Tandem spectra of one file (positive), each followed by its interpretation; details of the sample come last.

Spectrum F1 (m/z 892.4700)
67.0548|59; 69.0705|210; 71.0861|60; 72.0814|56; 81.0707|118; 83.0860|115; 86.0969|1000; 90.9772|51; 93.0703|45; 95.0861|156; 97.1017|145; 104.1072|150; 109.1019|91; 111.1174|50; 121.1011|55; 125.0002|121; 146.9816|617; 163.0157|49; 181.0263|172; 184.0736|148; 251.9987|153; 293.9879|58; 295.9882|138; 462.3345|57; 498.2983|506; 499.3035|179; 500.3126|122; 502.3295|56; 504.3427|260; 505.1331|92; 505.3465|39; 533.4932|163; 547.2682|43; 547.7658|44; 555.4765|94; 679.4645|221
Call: Fragments with one fitting formula: 121.1011 C9H13+, 109.1019 C8H13+, 104.1072 C5H14NO+, 97.1017 C7H13+, 95.0861 C7H11+, 86.0969 C5H12N+, 83.0860 C6H11+, 81.0707 C6H9+, 72.0814 C4H10N+, 71.0861 C5H11+, 69.0705 C5H9+, 67.0548 C5H7+. Observed at 3742 s.

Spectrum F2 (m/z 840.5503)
59.0499|27; 67.0549|30; 69.0704|91 [C5H9+]; 71.0736|23; 71.0863|30; 79.0548|34; 81.0704|127 [C6H9+]; 83.0860|107 [C6H11+]; 86.0969|838 [C5H12N+]; 87.0998|26; 90.9772|34; 93.0702|40; 95.0860|124 [C7H11+]; 97.1017|74 [C7H13+]; 104.1072|150 [C5H14NO+]; 107.0863|26; 109.1013|77 [C8H13+]; 111.1171|30; 121.1014|23; 124.9998|24; 135.1172|26; 146.9817|1000 [C2H5NaO4P+]; 184.0737|160; 283.9617|31; 291.9907|29; 337.2745|120 [C21H37O3+]; 462.3344|181; 463.3351|39; 476.3131|33; 478.3277|79 [C22H50NNaO6P+]; 500.3132|71 [C24H48NNaO6P+]; 501.2407|29; 502.3281|23; 635.5033|35; 657.4840|801; 658.4869|147
Call: Tentative composition C47H80NNaO8P+. Observed at 3765 s.

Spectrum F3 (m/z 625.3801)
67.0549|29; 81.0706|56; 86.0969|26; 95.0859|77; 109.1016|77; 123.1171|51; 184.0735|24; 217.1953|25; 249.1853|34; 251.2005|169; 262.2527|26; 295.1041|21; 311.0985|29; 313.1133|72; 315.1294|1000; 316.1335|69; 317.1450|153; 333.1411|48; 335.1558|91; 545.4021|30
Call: Fragments with one fitting formula: 123.1171 C9H15+, 109.1016 C8H13+, 95.0859 C7H11+, 81.0706 C6H9+. Observed at 3775 s.

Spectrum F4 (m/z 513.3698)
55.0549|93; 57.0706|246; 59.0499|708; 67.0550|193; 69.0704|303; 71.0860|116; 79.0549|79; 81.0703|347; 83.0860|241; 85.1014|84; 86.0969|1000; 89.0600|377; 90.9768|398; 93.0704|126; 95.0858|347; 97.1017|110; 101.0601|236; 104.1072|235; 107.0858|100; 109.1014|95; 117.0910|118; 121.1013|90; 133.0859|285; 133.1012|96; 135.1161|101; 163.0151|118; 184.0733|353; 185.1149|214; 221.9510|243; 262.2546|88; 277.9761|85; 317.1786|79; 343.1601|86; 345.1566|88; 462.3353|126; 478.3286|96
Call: Fragments with one fitting formula: 133.1012 C10H13+, 121.1013 C9H13+, 117.0910 C6H13O2+, 109.1014 C8H13+, 107.0858 C8H11+, 104.1072 C5H14NO+, 101.0601 C5H9O2+, 97.1017 C7H13+, 95.0858 C7H11+, 93.0704 C7H9+, 89.0600 C4H9O2+, 86.0969 C5H12N+, 85.1014 C6H13+, 83.0860 C6H11+, 81.0703 C6H9+, 79.0549 C6H7+, 71.0860 C5H11+, 69.0704 C5H9+, 67.0550 C5H7+, 59.0499 C3H7O+, 57.0706 C4H9+, 55.0549 C4H7+. Observed at 3782 s.

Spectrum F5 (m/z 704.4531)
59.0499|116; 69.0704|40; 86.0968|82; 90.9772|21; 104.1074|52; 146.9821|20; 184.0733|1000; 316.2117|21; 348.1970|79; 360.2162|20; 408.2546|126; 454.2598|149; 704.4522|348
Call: Fragments with one fitting formula: 104.1074 C5H14NO+, 86.0968 C5H12N+. Formula candidates: C43H62NO7+ 0.45. Observed at 3805 s.

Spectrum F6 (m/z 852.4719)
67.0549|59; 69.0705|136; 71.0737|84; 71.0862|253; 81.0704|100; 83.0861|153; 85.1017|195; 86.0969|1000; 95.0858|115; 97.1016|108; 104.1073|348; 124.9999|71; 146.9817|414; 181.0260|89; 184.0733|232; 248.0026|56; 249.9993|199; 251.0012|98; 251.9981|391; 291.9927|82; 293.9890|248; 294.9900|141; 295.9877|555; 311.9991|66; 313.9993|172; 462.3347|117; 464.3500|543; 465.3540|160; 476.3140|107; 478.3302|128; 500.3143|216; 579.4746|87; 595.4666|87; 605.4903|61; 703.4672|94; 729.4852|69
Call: Fragments with one fitting formula: 104.1073 C5H14NO+, 97.1016 C7H13+, 95.0858 C7H11+, 86.0969 C5H12N+, 85.1017 C6H13+, 83.0861 C6H11+, 81.0704 C6H9+, 71.0862 C5H11+, 69.0705 C5H9+, 67.0549 C5H7+. Observed at 3842 s.

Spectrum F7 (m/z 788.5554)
55.0550|107 [C4H7+]; 57.0343|51 [C3H5O+]; 57.0707|166 [C4H9+]; 66.9852|38; 67.0549|52 [C5H7+]; 69.0706|322 [C5H9+]; 71.0737|59; 71.0863|83 [C5H11+]; 81.0705|84 [C6H9+]; 83.0861|305 [C6H11+]; 85.1017|79 [C6H13+]; 86.0969|674 [C5H12N+]; 93.0704|24; 95.0859|95 [C7H11+]; 97.1016|288 [C7H13+]; 104.1072|37; 109.1014|58 [C8H13+]; 111.1171|141 [C8H15+]; 123.1173|29; 125.0002|27; 125.1325|24; 135.1171|23; 146.9817|1000 [C2H5NaO4P+]; 181.0262|31; 184.0737|56; 476.3141|67; 478.3288|60 [C22H50NNaO6P+]; 500.3151|65 [C26H47NO6P+]; 501.3159|25; 528.3471|20; 583.5087|136; 584.5109|31; 605.4902|380; 606.4928|71; 729.4818|174; 730.4838|41
Call: Likely the lipid PC O-36:5 (C44H80NO7P, [M+Na]+). Observed at 3859 s.

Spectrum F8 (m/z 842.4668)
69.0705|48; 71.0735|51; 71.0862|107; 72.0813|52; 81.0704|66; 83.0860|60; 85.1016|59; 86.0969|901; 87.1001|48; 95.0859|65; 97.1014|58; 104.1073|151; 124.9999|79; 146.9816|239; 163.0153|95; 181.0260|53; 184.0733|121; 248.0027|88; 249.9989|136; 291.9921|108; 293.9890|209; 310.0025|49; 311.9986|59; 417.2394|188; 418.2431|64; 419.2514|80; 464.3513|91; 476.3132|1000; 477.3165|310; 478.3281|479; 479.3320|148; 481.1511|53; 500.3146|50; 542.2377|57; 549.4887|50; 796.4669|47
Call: Fragments with one fitting formula: 104.1073 C5H14NO+, 97.1014 C7H13+, 95.0859 C7H11+, 86.0969 C5H12N+, 85.1016 C6H13+, 83.0860 C6H11+, 81.0704 C6H9+, 72.0813 C4H10N+, 71.0862 C5H11+. Observed at 3868 s.

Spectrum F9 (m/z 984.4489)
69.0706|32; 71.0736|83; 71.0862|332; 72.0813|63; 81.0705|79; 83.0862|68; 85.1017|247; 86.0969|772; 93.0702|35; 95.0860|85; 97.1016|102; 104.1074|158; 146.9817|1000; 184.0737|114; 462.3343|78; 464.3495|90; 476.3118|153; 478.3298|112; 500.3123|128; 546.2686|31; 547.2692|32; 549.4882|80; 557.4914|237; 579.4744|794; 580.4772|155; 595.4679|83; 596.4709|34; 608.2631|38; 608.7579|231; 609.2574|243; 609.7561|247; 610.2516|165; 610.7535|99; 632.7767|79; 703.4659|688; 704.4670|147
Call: Fragments with one fitting formula: 104.1074 C5H14NO+, 97.1016 C7H13+, 95.0860 C7H11+, 86.0969 C5H12N+, 85.1017 C6H13+, 83.0862 C6H11+, 81.0705 C6H9+, 72.0813 C4H10N+, 71.0862 C5H11+. Observed at 3873 s.

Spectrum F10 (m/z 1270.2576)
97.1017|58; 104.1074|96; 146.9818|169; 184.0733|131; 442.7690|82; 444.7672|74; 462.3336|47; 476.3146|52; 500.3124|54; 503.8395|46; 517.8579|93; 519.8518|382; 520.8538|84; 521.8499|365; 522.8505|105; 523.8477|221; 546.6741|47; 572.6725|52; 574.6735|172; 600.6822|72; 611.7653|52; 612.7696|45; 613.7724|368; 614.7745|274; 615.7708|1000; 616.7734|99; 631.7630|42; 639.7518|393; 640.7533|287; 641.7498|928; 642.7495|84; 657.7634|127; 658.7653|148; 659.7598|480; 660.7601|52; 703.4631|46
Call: Fragments with one fitting formula: 104.1074 C5H14NO+, 97.1017 C7H13+. Observed at 3884 s.

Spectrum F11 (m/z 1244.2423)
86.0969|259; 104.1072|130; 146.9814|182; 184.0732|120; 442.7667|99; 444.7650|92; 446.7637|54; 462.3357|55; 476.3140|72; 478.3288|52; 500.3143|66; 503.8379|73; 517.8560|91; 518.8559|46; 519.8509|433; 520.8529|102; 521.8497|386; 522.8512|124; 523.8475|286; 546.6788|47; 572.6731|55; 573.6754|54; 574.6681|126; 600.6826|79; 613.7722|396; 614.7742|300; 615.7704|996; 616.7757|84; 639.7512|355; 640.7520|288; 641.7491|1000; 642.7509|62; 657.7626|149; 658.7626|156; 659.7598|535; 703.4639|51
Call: Fragments with one fitting formula: 104.1072 C5H14NO+, 86.0969 C5H12N+. Observed at 3886 s.

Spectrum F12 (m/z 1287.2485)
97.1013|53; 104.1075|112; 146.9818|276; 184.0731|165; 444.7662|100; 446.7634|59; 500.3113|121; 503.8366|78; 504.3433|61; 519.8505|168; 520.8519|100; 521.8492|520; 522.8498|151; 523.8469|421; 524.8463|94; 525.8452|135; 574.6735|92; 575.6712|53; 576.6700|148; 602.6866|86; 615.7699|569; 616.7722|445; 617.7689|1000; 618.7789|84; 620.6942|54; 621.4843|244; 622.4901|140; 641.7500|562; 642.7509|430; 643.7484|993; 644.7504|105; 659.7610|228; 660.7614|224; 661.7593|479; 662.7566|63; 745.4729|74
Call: Fragments with one fitting formula: 104.1075 C5H14NO+, 97.1013 C7H13+. Observed at 3913 s.

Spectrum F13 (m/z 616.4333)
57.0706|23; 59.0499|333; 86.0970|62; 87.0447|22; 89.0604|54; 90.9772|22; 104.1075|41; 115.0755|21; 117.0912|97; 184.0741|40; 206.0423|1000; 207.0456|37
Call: Formula candidates: C33H63NO7P+ 0.56. The first would be C33H62NO7P as [M+H]+. If C33H63NO7P+: peaks explained: 206.0423 C3H13NO7P+, 117.0912 C6H13O2+, 104.1075 C5H14NO+, 86.0970 C5H12N+, 59.0499 C3H7O+. Observed at 3933 s.

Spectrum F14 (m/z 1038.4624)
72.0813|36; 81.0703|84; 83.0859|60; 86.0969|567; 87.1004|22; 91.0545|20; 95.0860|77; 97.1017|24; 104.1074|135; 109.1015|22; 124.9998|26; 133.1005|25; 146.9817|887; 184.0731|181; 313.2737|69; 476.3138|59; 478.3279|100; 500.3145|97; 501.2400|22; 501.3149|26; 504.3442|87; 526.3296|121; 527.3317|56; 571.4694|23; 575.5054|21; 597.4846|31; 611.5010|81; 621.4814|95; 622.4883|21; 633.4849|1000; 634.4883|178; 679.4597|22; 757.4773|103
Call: Fragments with one fitting formula: 104.1074 C5H14NO+, 95.0860 C7H11+, 86.0969 C5H12N+, 83.0859 C6H11+, 81.0703 C6H9+. Observed at 3934 s.

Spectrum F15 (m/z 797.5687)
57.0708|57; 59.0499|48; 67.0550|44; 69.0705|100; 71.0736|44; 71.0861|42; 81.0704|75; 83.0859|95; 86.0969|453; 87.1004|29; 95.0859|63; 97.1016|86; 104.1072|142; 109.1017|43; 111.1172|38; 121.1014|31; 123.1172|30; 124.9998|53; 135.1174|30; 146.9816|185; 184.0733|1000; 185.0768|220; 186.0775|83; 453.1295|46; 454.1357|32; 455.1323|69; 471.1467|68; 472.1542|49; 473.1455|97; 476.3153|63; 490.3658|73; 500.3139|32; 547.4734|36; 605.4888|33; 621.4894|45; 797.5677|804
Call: Fragments with one fitting formula: 104.1072 C5H14NO+, 97.1016 C7H13+, 95.0859 C7H11+, 86.0969 C5H12N+, 83.0859 C6H11+, 81.0704 C6H9+, 69.0705 C5H9+. Observed at 3970 s.

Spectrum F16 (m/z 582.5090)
57.0343|32; 57.0706|54 [C4H9+]; 59.0498|73 [C3H7O+]; 67.0549|29; 69.0704|104 [C5H9+]; 71.0861|26; 81.0703|122 [C6H9+]; 83.0860|165 [C6H11+]; 86.0970|110; 89.0600|25; 90.9772|71; 93.0703|51 [C7H9+]; 95.0859|117 [C7H11+]; 97.1015|106 [C7H13+]; 101.0600|127 [C5H9O2+]; 104.1075|53; 109.1015|66 [C8H13+]; 111.1168|23; 121.1012|82 [C9H13+]; 123.1169|58 [C9H15+]; 135.1169|79 [C10H15+]; 137.1326|25; 149.1327|23; 184.0734|31; 219.2106|55 [C16H27+]; 237.2212|84 [C16H29O+]; 274.9890|26; 311.2577|1000; 312.2618|87; 504.3422|20; 547.4722|153 [C35H63O4+ loss of H2O + NH3]; 548.4764|21
Call: The ion is C35H68NO5+. Likely class: Glycerolipids. Observed at 4004 s.

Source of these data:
Sample origin: Bathymodiolus childressi
Mass spectrometer: Q Exactive
Preparation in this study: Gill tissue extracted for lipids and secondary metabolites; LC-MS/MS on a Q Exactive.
Material: gill tissue
Project: Bathymodiolus comp
